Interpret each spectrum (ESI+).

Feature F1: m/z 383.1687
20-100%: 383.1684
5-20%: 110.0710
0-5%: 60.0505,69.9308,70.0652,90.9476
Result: Low-mass fragments fit 110.0710 C5H8N3+, 70.0652 C4H8N+. Possible markers: 110.0710 (histidine immonium), 70.0652 (proline immonium). No confident formula. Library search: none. It comes off at 3.0 min.

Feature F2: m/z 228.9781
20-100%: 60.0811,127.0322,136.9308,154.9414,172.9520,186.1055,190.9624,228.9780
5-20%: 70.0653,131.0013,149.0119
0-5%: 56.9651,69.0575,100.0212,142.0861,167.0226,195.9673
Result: Reads as inorganic or metal-containing ion. This scan alone may not settle the call. (p = 0.78). It comes off at 0.3 min.

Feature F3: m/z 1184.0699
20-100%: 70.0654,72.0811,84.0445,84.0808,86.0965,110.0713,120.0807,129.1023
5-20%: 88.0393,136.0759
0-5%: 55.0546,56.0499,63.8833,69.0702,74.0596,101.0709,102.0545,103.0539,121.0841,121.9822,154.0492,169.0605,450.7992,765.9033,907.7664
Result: Low-mass fragments fit 136.0759 C8H10NO+, 129.1023 C6H13N2O+, 120.0807 C8H10N+, 110.0713 C5H8N3+, 88.0393 C3H6NO2+, 86.0965 C5H12N+, 84.0808 C5H10N+, 84.0445 C4H6NO+, 72.0811 C4H10N+, 70.0654 C4H8N+. Possible markers: 136.0759 (tyrosine immonium), 120.0807 (phenylalanine immonium), 110.0713 (histidine immonium). No confident formula. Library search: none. It comes off at 4.6 min.

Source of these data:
Sample origin: Mus musculus
Instrument: Q Exactive
Preparation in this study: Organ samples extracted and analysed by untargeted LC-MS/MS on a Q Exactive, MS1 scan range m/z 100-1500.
Material: trachea
Sex: female
Title: ABX 3D Mouse Plates 22-28
